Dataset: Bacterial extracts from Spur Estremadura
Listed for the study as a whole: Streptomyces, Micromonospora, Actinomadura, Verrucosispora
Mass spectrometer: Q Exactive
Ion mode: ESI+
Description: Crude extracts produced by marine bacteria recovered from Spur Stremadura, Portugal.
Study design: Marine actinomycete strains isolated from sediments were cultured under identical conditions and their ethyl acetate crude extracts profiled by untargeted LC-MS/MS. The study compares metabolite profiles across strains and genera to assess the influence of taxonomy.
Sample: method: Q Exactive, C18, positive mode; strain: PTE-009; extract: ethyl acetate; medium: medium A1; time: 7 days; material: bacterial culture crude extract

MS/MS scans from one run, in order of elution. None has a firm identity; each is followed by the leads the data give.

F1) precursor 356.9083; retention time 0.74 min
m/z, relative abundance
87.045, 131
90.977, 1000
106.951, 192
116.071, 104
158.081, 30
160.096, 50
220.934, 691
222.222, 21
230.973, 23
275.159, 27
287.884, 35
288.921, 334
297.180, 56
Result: Fragments with one fitting formula: 116.071 C5H10NO2+, 87.045 C4H7O2+. Formula: undetermined. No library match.

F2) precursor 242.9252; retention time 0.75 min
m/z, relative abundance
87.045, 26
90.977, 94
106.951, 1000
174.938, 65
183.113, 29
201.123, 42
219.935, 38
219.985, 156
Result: Reads as inorganic or metal-containing ion. Confidence 0.80.

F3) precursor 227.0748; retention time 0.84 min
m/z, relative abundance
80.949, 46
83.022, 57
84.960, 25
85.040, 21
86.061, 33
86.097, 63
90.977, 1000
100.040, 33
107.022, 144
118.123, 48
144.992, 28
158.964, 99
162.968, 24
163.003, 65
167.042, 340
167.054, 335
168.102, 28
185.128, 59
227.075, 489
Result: Neutral losses: C2H4O2 to 167.054. Formula: undetermined. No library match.

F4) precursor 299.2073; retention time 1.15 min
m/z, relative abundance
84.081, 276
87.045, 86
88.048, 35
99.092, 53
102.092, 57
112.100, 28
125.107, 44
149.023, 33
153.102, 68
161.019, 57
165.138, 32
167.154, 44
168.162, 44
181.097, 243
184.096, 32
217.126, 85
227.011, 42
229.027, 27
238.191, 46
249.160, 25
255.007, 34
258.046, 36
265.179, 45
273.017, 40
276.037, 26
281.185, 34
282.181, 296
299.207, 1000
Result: Neutral losses: NH3 to 282.181. Tentative formulas, best first: C14H27N4O3+, score 0.68. The first would be C14H26N4O3 as [M+H]+. Under C14H27N4O3+: main product ions: 282.181 C14H24N3O3+, 238.191 C13H24N3O+, 184.096 C9H14NO3+, 181.097 C9H13N2O2+, 167.154 C10H19N2+, 165.138 C10H17N2+, 153.102 C8H13N2O+, 149.023 C8H5O3+, 125.107 C7H13N2+, 102.092 C5H12NO+, 99.092 C5H11N2+, 87.045 C4H7O2+, 84.081 C5H10N+. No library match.

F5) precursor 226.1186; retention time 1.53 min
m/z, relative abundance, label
84.081, 160, C5H10N+
90.977, 21, 
100.040, 29, 
110.060, 156, C6H8NO+
112.039, 26, 
114.957, 38, 
115.964, 23, 
116.972, 29, 
117.980, 52, 
122.096, 35, 
137.107, 49, C8H13N2+
138.091, 82, C8H12NO+
140.070, 53, C7H10NO2+
143.959, 22, 
161.945, 21, 
161.969, 86, 
165.102, 1000, C9H13N2O+
166.086, 99, C9H12NO2+
183.113, 507, C9H15N2O2+
209.092, 265, C10H13N2O3+
Result: Tentative composition C10H16N3O3+. Confidence 0.52.

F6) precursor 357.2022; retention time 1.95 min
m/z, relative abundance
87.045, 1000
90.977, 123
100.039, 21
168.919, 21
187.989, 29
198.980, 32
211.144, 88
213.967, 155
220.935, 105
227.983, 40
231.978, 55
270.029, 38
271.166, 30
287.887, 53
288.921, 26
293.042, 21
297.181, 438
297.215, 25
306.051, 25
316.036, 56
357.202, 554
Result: Neutral losses: C2H4O2 to 297.181. Fragments with one fitting formula: 87.045 C4H7O2+. Tentative formulas, best first: C17H29N2O6+, score 0.10. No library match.

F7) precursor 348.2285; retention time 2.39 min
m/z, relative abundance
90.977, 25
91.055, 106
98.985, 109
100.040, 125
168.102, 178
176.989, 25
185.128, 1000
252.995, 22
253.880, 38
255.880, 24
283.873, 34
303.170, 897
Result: Neutral losses: C2H7N to 303.170. Tentative formulas, best first: C19H30N3O3+, score 0.31. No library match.

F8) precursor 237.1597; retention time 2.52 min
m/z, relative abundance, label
90.977, 30, 
148.099, 44, 
177.138, 1000, C11H17N2+
178.122, 42, C11H16NO+
195.149, 122, C11H19N2O+
237.159, 174, C13H21N2O2+ precursor
Result: Ion C13H21N2O2+, likely [M+H]+ of C13H20N2O2; structure open. Confidence 0.85.

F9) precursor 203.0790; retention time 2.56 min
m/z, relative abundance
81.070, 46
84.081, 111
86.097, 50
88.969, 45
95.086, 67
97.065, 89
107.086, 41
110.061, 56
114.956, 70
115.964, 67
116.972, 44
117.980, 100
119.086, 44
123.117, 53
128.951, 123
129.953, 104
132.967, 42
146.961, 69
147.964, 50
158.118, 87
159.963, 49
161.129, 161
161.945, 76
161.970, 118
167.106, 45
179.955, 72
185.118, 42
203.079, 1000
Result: Fragments with one fitting formula: 84.081 C5H10N+. Formula: undetermined. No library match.

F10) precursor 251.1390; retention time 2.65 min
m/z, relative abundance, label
81.045, 77, C4H5N2+
84.081, 36, C5H10N+
86.061, 79, C4H8NO+
98.060, 257, C5H8NO+
98.985, 394, 
100.040, 73, C4H6NO2+
112.040, 38, C5H6NO2+
112.050, 42, 
138.091, 51, C8H12NO+
152.107, 35, C9H14NO+
153.066, 48, 
166.086, 477, 
168.920, 98, 
186.931, 36, 
192.060, 32, 
233.128, 60, C11H18N2NaO2+
251.138, 1000, C11H20N2NaO3+ precursor
Result: Ion C11H20N2NaO3+, likely [M+Na]+ of C11H20N2O3; structure open. This ion alone may not settle the call. Confidence 0.77.

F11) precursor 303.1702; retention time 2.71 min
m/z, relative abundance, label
90.977, 82, 
91.055, 252, C7H7+
100.040, 263, C4H6NO2+
168.102, 254, C9H14NO2+
185.128, 1000, C9H17N2O2+
195.896, 38, 
213.906, 24, 
228.890, 31, 
238.874, 28, 
239.139, 24, 
251.886, 129, 
256.884, 117, 
257.066, 32, 
262.126, 51, 
274.901, 41, 
275.031, 33, 
279.877, 22, 
303.170, 457, C17H23N2O3+ precursor
Result: Ion C17H23N2O3+, likely [M+H]+ of C17H22N2O3; structure open. Class: Benzene and substituted derivatives. Confidence 0.82.
Chance of each structure for C17H22N2O3 [M+H]+: O=C(Cc1ccccc1)NCCCCCN1C(=O)CCC1=O (in silico), p=23%; not listed, p=77%

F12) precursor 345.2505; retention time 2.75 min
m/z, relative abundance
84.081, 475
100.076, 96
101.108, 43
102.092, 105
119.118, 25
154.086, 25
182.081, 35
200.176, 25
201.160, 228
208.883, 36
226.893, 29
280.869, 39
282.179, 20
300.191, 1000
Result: Neutral losses: C2H7N to 300.191. Fragments with one fitting formula: 84.081 C5H10N+. Tentative formulas, best first: C16H33N4O4+, score 0.36. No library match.

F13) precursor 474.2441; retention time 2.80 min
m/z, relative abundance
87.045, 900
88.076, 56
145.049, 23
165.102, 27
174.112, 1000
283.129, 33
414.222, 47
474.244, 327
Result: Fragments with one fitting formula: 88.076 C4H10NO+, 87.045 C4H7O2+. Tentative formulas, best first: C19H41NO10P+, score 0.10. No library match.

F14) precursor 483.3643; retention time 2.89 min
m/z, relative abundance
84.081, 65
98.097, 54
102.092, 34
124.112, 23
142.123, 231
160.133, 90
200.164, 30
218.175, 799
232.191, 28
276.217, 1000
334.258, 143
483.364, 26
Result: Fragments with one fitting formula: 98.097 C6H12N+, 84.081 C5H10N+. Formula: undetermined. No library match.

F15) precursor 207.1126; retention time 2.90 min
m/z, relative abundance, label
83.050, 28, C5H7O+
84.053, 14, 
86.097, 191, C5H12N+
94.029, 212, C5H4NO+
97.083, 7, 
112.076, 21, C6H10NO+
115.964, 13, 
121.065, 7, 
136.112, 9, C9H14N+
151.050, 16, C7H7N2O2+
162.128, 14, 
163.123, 8, 
166.086, 7, 
179.118, 36, C10H15N2O+
189.102, 7, 
207.113, 1000, C11H15N2O2+ precursor
Result: Ion C11H15N2O2+, likely [M+H]+ of C11H14N2O2; structure open. Class: Carboxylic acids and derivatives. Confidence 0.78.
Chance of each structure for C11H14N2O2 [M+H]+: CC(C)CC1NC(=O)c2cccn2C1=O, p=43%; CCC(C)C1NC(=O)c2cccn2C1=O (in silico), p=7%; not listed, p=50%

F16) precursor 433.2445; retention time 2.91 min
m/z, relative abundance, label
86.061, 57, C4H8NO+
86.097, 112, C5H12N+
94.029, 50, C5H4NO+
153.138, 34, 
181.133, 52, C10H17N2O+
207.113, 1000, C11H15N2O2+
227.139, 487, C11H19N2O3+
387.022, 25, 
Result: Ion C22H33N4O5+, likely [M+H]+ of C22H32N4O5; structure open. Class: Carboxylic acids and derivatives. Confidence 0.73.

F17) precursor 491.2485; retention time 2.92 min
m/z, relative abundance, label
98.097, 41, C6H12N+
101.060, 95, C5H9O2+
112.057, 22, 
142.104, 24, 
236.057, 21, 
247.104, 82, 
249.121, 1000, 
265.116, 853, 
291.145, 27, 
300.197, 42, 
Result: Tentative composition C22H36N4NaO7+. Confidence 0.57.

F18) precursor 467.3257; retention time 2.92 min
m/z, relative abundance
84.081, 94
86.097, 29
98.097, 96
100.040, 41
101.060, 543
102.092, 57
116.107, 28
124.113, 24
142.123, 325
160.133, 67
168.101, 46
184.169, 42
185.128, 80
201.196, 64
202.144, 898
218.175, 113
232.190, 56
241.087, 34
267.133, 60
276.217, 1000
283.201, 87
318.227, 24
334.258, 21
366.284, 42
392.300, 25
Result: Fragments with one fitting formula: 98.097 C6H12N+, 84.081 C5H10N+. Formula: undetermined. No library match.

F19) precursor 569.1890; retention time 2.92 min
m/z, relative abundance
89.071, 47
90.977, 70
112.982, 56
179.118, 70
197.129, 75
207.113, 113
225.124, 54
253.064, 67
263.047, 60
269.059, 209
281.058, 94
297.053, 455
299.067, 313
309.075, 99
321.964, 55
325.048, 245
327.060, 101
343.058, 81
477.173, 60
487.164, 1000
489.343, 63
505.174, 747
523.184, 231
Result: Neutral losses: CH2O2 to 523.184, CH2O2 + H2O to 505.174. Tentative formulas, best first: C30H30N2NaO8+, score 0.29. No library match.
